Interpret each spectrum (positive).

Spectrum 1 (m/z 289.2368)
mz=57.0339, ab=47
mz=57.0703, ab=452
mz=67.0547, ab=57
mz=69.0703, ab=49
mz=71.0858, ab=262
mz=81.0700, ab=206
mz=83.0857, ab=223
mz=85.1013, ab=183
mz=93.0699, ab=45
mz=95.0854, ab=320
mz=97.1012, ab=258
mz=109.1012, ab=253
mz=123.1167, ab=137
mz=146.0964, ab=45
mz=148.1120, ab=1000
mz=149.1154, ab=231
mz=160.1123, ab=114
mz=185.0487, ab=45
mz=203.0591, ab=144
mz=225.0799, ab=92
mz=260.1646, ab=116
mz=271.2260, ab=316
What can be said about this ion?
Ion formula C16H33O4+; adduct and structure open. Class: Glycerolipids. Confidence 0.95. RT 7.3 min.
Assigned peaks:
- 57.0339 C3H5O+
- 57.0703 C4H9+
- 67.0547 C5H7+
- 69.0703 C5H9+
- 71.0858 C5H11+
- 81.0700 C6H9+
- 83.0857 C6H11+
- 85.1013 C6H13+
- 93.0699 C7H9+
- 95.0854 C7H11+
- 97.1012 C7H13+
- 109.1012 C8H13+
- 123.1167 C9H15+
- 271.2260 C16H31O3+

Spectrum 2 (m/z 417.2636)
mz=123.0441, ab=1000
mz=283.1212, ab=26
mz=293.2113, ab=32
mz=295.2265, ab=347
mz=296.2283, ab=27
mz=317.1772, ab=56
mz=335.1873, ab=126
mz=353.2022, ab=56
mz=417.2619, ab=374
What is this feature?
Best ion formula, uncertain: C25H37O5+. Another ion of the same compound would help confirm this. Confidence 0.65. RT 7.1 min.
Assigned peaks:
- 123.0441 C7H7O2+
- 295.2265 C18H31O3+
- 417.2619 C25H37O5+ precursor

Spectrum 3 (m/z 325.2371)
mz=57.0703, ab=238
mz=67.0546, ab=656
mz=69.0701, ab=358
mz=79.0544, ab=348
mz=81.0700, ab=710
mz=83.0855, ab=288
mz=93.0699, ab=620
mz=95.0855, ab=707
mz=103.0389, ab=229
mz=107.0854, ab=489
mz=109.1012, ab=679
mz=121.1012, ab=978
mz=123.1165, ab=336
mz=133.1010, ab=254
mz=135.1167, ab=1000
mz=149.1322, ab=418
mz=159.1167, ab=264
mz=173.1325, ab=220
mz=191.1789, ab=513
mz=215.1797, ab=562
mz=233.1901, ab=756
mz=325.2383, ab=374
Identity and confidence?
Likely the lipid MG 16:3 (C19H32O4, [M+H]+). Confidence 0.85. RT 7.2 min.
Assigned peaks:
- 57.0703 C4H9+
- 67.0546 C5H7+
- 69.0701 C5H9+
- 79.0544 C6H7+
- 81.0700 C6H9+
- 83.0855 C6H11+
- 93.0699 C7H9+
- 95.0855 C7H11+
- 103.0389 C4H7O3+
- 107.0854 C8H11+
- 109.1012 C8H13+
- 121.1012 C9H13+
- 123.1165 C9H15+
- 133.1010 C10H13+
- 135.1167 C10H15+
- 149.1322 C11H17+
- 159.1167 C12H15+
- 173.1325 C13H17+
- 191.1789 C14H23+
- 215.1797 C16H23+
- 233.1901 C16H25O+
- 325.2383 C19H33O4+ precursor

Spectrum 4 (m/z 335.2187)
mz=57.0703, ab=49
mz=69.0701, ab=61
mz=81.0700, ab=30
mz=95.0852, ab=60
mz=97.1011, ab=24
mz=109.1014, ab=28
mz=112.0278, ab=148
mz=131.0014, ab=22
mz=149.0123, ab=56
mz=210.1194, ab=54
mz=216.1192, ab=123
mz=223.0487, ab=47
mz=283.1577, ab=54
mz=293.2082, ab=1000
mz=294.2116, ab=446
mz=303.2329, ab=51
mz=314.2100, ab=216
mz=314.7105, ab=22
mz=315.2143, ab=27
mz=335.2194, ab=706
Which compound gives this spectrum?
Neutral losses: C2H2O to 293.2082. Fragments with one fitting formula: 95.0852 C7H11+, 69.0701 C5H9+. RT 7.3 min.

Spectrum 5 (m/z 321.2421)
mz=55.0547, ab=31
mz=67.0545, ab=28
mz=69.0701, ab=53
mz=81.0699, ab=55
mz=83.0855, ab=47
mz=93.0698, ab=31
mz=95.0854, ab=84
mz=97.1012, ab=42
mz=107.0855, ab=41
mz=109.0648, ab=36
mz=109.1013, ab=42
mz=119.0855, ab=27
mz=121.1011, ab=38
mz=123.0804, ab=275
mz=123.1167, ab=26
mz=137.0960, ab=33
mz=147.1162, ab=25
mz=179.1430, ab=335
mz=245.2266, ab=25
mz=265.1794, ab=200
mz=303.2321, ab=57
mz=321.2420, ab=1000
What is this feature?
Tentatively the lipid FA 20:4;O (C20H32O3, [M+H]+). Confidence 0.52. RT 7.3 min.
Assigned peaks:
- 55.0547 C4H7+
- 67.0545 C5H7+
- 69.0701 C5H9+
- 81.0699 C6H9+
- 83.0855 C6H11+
- 93.0698 C7H9+
- 95.0854 C7H11+
- 97.1012 C7H13+
- 107.0855 C8H11+
- 109.0648 C7H9O+
- 109.1013 C8H13+
- 119.0855 C9H11+
- 121.1011 C9H13+
- 123.0804 C8H11O+
- 123.1167 C9H15+
- 137.0960 C9H13O+
- 147.1162 C11H15+
- 179.1430 C12H19O+
- 245.2266 C18H29+
- 265.1794 C16H25O3+
- 303.2321 C20H31O2+
- 321.2420 C20H33O3+ precursor

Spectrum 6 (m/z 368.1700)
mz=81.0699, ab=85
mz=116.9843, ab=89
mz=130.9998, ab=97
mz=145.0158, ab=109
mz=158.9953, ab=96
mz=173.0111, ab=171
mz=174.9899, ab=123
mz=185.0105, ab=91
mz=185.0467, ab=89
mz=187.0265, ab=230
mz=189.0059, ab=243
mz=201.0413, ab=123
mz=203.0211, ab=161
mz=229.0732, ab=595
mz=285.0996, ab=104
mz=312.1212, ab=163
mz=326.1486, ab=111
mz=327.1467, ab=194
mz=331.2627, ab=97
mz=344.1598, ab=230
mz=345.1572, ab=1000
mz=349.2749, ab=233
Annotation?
Fragments with one fitting formula: 81.0699 C6H9+. RT 7.3 min.

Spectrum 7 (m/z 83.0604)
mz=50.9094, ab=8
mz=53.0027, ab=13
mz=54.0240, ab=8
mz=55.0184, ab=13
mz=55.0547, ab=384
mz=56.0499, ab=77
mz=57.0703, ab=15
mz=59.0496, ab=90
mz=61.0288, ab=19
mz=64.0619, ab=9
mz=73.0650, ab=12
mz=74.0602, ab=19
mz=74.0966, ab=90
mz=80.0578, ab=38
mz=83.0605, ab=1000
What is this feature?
Ion C4H7N2+, likely [M+H]+ of C4H6N2; structure open. RT 7.2 min.

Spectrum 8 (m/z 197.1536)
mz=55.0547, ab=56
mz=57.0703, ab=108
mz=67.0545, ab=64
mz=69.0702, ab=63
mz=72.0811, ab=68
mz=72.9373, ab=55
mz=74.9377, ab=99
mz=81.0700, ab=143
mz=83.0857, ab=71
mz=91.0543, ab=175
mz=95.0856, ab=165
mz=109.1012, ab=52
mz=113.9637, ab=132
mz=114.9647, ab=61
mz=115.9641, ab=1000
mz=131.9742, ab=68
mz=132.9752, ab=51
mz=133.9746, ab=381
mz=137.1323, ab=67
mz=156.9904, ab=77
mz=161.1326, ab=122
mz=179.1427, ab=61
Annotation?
Ion formula C12H21O2+; adduct and structure open. Much of the strong signal is not assigned to this ion. RT 7.3 min.

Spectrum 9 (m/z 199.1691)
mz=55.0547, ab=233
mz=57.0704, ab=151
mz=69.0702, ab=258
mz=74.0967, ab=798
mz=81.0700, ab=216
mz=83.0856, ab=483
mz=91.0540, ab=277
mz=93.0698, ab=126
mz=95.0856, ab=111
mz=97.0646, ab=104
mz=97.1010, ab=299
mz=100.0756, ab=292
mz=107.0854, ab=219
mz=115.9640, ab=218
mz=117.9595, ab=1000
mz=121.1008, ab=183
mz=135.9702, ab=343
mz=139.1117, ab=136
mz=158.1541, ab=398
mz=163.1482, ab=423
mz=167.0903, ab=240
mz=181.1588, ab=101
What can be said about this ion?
Ion formula C12H23O2+; adduct and structure open. Confidence 1.00. RT 7.2 min.
Assigned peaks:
- 55.0547 C4H7+
- 57.0704 C4H9+
- 69.0702 C5H9+
- 81.0700 C6H9+
- 83.0856 C6H11+
- 91.0540 C7H7+
- 93.0698 C7H9+
- 95.0856 C7H11+
- 97.0646 C6H9O+
- 97.1010 C7H13+
- 107.0854 C8H11+
- 121.1008 C9H13+
- 139.1117 C9H15O+
- 163.1482 C12H19+
- 181.1588 C12H21O+

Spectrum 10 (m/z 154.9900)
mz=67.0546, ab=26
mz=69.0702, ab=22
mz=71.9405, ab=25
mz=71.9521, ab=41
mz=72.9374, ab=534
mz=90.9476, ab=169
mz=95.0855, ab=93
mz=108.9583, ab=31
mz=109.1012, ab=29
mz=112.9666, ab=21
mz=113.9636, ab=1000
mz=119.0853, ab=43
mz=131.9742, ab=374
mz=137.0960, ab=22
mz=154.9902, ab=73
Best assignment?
Reads as inorganic or metal-containing ion. Confidence 0.80. RT 7.3 min.

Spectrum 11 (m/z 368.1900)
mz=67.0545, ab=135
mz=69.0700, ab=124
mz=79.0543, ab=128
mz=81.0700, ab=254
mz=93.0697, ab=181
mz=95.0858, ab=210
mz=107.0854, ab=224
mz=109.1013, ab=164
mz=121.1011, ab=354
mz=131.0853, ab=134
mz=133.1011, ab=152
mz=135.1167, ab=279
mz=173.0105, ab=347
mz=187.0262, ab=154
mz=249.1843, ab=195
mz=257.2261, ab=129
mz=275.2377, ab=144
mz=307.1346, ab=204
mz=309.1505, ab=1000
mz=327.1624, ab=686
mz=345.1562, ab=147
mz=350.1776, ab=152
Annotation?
Fragments with one fitting formula: 135.1167 C10H15+, 133.1011 C10H13+, 131.0853 C10H11+, 121.1011 C9H13+, 109.1013 C8H13+, 107.0854 C8H11+, 95.0858 C7H11+, 93.0697 C7H9+, 81.0700 C6H9+, 79.0543 C6H7+, 69.0700 C5H9+, 67.0545 C5H7+. RT 7.2 min.

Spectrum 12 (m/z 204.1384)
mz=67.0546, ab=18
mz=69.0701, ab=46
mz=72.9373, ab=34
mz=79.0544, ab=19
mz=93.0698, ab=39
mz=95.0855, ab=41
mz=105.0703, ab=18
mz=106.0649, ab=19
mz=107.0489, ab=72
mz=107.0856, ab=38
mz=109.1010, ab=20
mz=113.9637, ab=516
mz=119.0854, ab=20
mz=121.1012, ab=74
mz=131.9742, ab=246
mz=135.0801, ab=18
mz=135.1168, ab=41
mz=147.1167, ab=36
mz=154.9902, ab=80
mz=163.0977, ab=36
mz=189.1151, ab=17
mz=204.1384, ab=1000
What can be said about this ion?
Best ion formula, uncertain: C13H18NO+. RT 7.1 min.

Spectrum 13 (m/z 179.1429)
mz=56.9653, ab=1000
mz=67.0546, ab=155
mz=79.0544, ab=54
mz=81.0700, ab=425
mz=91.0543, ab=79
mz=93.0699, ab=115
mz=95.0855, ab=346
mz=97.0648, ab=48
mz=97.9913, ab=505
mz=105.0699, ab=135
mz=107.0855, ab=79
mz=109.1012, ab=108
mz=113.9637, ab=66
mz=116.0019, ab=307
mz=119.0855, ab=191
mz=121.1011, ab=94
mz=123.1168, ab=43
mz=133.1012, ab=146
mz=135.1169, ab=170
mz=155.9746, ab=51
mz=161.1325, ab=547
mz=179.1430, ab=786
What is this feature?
Ion formula C12H19O+; adduct and structure open. May be an in-source fragment. Confidence 0.99. RT 7.3 min.
Assigned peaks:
- 67.0546 C5H7+
- 79.0544 C6H7+
- 81.0700 C6H9+
- 91.0543 C7H7+
- 93.0699 C7H9+
- 95.0855 C7H11+
- 97.0648 C6H9O+
- 105.0699 C8H9+
- 107.0855 C8H11+
- 109.1012 C8H13+
- 119.0855 C9H11+
- 121.1011 C9H13+
- 123.1168 C9H15+
- 133.1012 C10H13+
- 135.1169 C10H15+
- 161.1325 C12H17+
- 179.1430 C12H19O+ precursor

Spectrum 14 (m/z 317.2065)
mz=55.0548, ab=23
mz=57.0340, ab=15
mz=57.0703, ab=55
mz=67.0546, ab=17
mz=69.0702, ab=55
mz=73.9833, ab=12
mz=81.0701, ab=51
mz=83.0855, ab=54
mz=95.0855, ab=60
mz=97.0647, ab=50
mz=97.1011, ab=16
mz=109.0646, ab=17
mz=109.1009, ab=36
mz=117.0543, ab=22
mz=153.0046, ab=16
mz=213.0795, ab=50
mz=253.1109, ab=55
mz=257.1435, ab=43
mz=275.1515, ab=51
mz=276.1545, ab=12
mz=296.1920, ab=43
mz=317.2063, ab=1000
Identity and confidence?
Candidate ion formulas, none certain: C15H29N2O5+ 0.12. Fragments with one fitting formula: 117.0543 C5H9O3+, 109.1009 C8H13+, 109.0646 C7H9O+, 97.1011 C7H13+, 97.0647 C6H9O+, 95.0855 C7H11+, 83.0855 C6H11+, 81.0701 C6H9+, 69.0702 C5H9+, 67.0546 C5H7+, 57.0703 C4H9+, 57.0340 C3H5O+, 55.0548 C4H7+. RT 7.1 min.

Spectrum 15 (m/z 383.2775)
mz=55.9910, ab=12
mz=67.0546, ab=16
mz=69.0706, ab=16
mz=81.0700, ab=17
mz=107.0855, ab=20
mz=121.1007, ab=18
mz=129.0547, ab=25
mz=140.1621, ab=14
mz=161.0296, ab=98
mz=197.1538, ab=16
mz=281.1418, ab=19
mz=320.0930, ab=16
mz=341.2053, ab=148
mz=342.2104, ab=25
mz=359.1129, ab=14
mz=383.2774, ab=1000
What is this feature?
Fragments with one fitting formula: 129.0547 C6H9O3+, 121.1007 C9H13+, 107.0855 C8H11+, 81.0700 C6H9+, 69.0706 C5H9+, 67.0546 C5H7+. RT 7.1 min.

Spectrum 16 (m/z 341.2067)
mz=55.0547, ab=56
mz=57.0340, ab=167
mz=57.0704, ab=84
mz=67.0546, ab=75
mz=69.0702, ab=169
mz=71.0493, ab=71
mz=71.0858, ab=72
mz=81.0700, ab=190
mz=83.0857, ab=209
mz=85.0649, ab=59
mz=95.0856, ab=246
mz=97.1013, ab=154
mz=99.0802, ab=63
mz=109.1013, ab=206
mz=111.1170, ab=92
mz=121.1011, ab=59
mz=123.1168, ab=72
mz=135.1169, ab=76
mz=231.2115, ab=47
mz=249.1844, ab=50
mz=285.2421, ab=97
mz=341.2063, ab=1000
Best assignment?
Fragments with one fitting formula: 135.1169 C10H15+, 123.1168 C9H15+, 121.1011 C9H13+, 111.1170 C8H15+, 109.1013 C8H13+, 99.0802 C6H11O+, 97.1013 C7H13+, 95.0856 C7H11+, 85.0649 C5H9O+, 83.0857 C6H11+, 81.0700 C6H9+, 71.0858 C5H11+, 71.0493 C4H7O+, 69.0702 C5H9+, 67.0546 C5H7+, 57.0704 C4H9+, 57.0340 C3H5O+, 55.0547 C4H7+. RT 7.1 min.

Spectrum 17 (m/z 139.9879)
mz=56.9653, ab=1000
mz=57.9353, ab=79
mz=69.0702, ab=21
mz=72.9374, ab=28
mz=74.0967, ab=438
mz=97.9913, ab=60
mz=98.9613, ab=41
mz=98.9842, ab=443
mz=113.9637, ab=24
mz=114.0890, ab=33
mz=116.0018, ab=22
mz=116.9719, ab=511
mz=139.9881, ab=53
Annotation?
Reads as inorganic or metal-containing ion. A better scan would help confirm this. Confidence 0.78. RT 7.1 min.

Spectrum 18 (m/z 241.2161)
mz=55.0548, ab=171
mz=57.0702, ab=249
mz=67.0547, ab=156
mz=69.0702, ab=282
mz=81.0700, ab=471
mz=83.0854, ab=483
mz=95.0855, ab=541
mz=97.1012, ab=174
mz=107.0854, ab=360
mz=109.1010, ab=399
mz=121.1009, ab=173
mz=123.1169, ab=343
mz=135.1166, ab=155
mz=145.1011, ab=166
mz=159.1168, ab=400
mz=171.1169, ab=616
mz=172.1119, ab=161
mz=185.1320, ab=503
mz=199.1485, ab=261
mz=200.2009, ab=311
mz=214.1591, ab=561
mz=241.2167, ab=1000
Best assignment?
Best ion formula, uncertain: C15H29O2+. Confidence 0.80. RT 7.2 min.
Possible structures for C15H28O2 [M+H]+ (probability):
- CC1CCC2C1CC(C(C)(C)O)CCC2(C)O: 0.04
- CC(C)(O)C1CCC2(C)CCCC(C)(O)C2C1: 0.03
- CC(=CCO)CCC1C(C)(C)CCCC1(C)O: 0.03
- none of these: 0.90
Assigned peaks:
- 55.0548 C4H7+
- 57.0702 C4H9+
- 67.0547 C5H7+
- 69.0702 C5H9+
- 81.0700 C6H9+
- 83.0854 C6H11+
- 95.0855 C7H11+
- 97.1012 C7H13+
- 107.0854 C8H11+
- 109.1010 C8H13+
- 121.1009 C9H13+
- 123.1169 C9H15+
- 241.2167 C15H29O2+ precursor

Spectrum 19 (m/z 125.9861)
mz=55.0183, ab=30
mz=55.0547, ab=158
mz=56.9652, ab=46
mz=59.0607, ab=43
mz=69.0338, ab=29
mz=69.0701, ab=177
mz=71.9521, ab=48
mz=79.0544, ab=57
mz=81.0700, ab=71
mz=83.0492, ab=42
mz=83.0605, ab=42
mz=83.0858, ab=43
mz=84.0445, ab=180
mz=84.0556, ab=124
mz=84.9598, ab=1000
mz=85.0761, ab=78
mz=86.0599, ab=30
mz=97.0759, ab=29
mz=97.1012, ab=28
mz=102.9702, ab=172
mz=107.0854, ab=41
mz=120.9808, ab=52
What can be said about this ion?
Not annotated. RT 7.2 min.

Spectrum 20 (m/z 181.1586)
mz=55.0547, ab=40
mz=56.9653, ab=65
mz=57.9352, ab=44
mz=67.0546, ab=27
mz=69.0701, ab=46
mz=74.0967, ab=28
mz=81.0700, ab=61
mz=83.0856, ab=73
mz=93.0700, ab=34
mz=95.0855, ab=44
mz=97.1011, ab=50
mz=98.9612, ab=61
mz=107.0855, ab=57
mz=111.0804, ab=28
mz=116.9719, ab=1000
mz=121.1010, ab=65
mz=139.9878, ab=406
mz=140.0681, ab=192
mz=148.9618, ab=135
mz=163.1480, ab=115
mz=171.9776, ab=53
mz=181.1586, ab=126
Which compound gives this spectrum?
Ion formula C12H21O+; adduct and structure open. Much of the strong signal is not assigned to this ion. RT 7.2 min.

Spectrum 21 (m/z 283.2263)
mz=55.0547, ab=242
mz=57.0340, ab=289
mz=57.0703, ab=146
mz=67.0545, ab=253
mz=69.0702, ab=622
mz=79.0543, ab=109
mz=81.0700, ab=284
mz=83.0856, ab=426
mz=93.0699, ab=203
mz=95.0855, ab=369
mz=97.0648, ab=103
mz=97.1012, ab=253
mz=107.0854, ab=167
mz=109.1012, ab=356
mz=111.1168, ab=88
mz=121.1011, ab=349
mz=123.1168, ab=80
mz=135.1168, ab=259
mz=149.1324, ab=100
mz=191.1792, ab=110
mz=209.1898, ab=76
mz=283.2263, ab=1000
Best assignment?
Ion C17H31O3+, likely [M+H-H2O]+ of C17H32O4; structure open. Class: Glycerolipids. Confidence 0.81. RT 7.2 min.
Assigned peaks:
- 55.0547 C4H7+
- 57.0340 C3H5O+
- 57.0703 C4H9+
- 67.0545 C5H7+
- 69.0702 C5H9+
- 79.0543 C6H7+
- 81.0700 C6H9+
- 83.0856 C6H11+
- 93.0699 C7H9+
- 95.0855 C7H11+
- 97.0648 C6H9O+
- 97.1012 C7H13+
- 107.0854 C8H11+
- 109.1012 C8H13+
- 111.1168 C8H15+
- 121.1011 C9H13+
- 123.1168 C9H15+
- 135.1168 C10H15+
- 149.1324 C11H17+
- 191.1792 C14H23+
- 209.1898 C14H25O+
- 283.2263 C17H31O3+ precursor

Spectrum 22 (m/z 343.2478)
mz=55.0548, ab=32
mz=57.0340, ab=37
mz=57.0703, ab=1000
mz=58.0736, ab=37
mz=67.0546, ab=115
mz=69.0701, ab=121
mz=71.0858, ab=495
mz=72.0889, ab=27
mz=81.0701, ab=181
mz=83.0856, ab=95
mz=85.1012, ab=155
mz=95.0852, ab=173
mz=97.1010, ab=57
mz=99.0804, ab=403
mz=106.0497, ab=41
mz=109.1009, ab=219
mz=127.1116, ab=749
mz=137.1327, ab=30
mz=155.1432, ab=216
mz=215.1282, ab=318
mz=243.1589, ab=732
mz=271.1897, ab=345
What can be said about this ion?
Best ion formula, uncertain: C19H35O5+. Confidence 0.64. RT 7.2 min.
Assigned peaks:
- 57.0703 C4H9+
- 67.0546 C5H7+
- 69.0701 C5H9+
- 71.0858 C5H11+
- 81.0701 C6H9+
- 83.0856 C6H11+
- 85.1012 C6H13+
- 95.0852 C7H11+
- 97.1010 C7H13+
- 99.0804 C6H11O+
- 109.1009 C8H13+
- 127.1116 C8H15O+
- 155.1432 C10H19O+
- 215.1282 C11H19O4+
- 243.1589 C13H23O4+
- 271.1897 C15H27O4+

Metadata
Source: Escherichia coli
MS platform: Q Exactive
Preparation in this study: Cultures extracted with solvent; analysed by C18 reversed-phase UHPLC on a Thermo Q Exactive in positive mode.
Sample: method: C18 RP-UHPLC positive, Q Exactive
Data set: cheese cultures - Jan 2018
